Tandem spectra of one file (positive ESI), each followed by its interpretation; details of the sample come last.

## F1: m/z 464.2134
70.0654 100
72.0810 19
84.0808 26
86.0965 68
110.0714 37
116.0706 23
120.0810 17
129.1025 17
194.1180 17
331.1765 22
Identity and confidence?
By mass alone: 129.1025 C6H13N2O+, 120.0810 C8H10N+, 116.0706 C5H10NO2+, 110.0714 C5H8N3+, 86.0965 C5H12N+, 84.0808 C5H10N+, 72.0810 C4H10N+, 70.0654 C4H8N+. Retention 2.7 min.

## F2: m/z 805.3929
70.0654 100 C4H8N+
72.0812 14 C4H10N+
84.0446 13 C4H6NO+
86.0965 20 C5H12N+
120.0812 13 C8H10N+
192.0661 14
220.0608 17
226.1187 18 C10H16N3O3+
251.1218 14
527.2836 19
Best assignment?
Ion C37H57N8O10S+, likely [M+H]+ of C37H56N8O10S; structure open. Class: Polypeptides. Confidence 0.90. Retention 2.7 min.
Structure candidates for C37H56N8O10S [M+H]+, most likely first: 0.19 CSCCC(N)C(=O)NC(Cc1ccccc1)C(=O)N1CCCC1C(=O)N1CCCC1C(=O)NC(CCC(N)=O)C(=O)NC(CO)C(=O)NC(C(=O)O)C(C)C (in silico) | 0.81 not listed

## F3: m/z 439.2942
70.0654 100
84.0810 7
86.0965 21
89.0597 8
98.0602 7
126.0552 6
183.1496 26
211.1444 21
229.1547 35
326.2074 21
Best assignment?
Ranked ion formulas (unconfirmed): C27H39N2O3+ (score 0.12, explains 84%). By mass alone: 126.0552 C6H8NO2+, 98.0602 C5H8NO+, 89.0597 C4H9O2+, 86.0965 C5H12N+, 84.0810 C5H10N+, 70.0654 C4H8N+. Retention 2.7 min.

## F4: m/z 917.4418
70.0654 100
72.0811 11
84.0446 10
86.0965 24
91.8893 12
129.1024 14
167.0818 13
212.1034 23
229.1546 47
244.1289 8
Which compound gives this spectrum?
By mass alone: 167.0818 C8H11N2O2+, 129.1024 C6H13N2O+, 86.0965 C5H12N+, 84.0446 C4H6NO+, 72.0811 C4H10N+, 70.0654 C4H8N+. Retention 2.7 min.

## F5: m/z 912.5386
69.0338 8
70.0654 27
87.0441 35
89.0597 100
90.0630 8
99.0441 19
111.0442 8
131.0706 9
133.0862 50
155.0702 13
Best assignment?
By mass alone: 155.0702 C8H11O3+, 133.0862 C6H13O3+, 131.0706 C6H11O3+, 111.0442 C6H7O2+, 99.0441 C5H7O2+, 89.0597 C4H9O2+, 87.0441 C4H7O2+, 70.0654 C4H8N+, 69.0338 C4H5O+. Retention 3.0 min.

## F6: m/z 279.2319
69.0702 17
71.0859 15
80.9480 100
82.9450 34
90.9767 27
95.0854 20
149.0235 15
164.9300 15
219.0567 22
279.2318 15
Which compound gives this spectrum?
The ion is C18H31O2+. Some main peaks are unassigned, so the spectrum may be mixed. Retention 4.8 min.

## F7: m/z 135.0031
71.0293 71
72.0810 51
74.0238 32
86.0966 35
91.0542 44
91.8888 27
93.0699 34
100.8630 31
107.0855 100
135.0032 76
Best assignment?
No confident match or formula. Retention 5.4 min.

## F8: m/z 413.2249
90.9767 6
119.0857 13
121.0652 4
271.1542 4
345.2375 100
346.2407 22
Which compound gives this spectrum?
Ranked ion formulas (unconfirmed): C24H33N2O2S+ (score 0.23, explains 67%). By mass alone: 119.0857 C9H11+. Retention 5.9 min.

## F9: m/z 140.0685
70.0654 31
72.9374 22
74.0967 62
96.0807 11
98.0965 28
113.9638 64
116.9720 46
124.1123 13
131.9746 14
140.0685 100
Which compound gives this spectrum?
By mass alone: 70.0654 C4H8N+. Retention 5.9 min.

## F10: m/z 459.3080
119.0858 100 C9H11+
120.0891 8
135.0807 20 C9H11O+
152.0541 5
189.1663 5
257.0947 5
293.0825 5
386.4200 5
444.7145 6
459.3079 36 precursor
Identity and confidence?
Ion C26H44NaO5+, likely [M+Na]+ of C26H44O5; structure open. This ion alone may not settle the call. Confidence 0.87. Retention 6.8 min.

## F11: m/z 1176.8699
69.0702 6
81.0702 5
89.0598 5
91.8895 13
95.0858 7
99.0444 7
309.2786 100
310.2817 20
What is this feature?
By mass alone: 99.0444 C5H7O2+, 95.0858 C7H11+, 69.0702 C5H9+. Retention 7.9 min.

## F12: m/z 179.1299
81.0449 10 C4H5N2+ loss of C5H10N2
95.0604 26 C5H7N2+ loss of C4H8N2
96.0557 10 C4H6N3+ loss of C5H9N
116.9719 9
120.0558 7 C6H6N3+ loss of C3H9N
122.0714 8 C6H8N3+ loss of C3H7N
137.0825 100 C6H9N4+ loss of C3H6
138.1027 8 C7H12N3+ loss of C2H3N
161.0821 11
179.1292 9 precursor
What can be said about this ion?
Ion C9H15N4+, likely [M+H]+ of C9H14N4; structure open. Confidence 0.71. Retention 7.9 min.

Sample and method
Sample origin: Lactobacillus rhamnosus
Mass spectrometer: Q Exactive
Preparation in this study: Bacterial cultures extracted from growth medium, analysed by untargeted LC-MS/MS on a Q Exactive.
Strain: G000195375 | Lacticaseibacillus rhamnosus ATCC 8530
Material: bacterial culture
Time: 72 h
Treatment: no bile acids (control)
Project: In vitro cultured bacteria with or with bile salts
Keywords: Bile acids, Mono-culture
Accession: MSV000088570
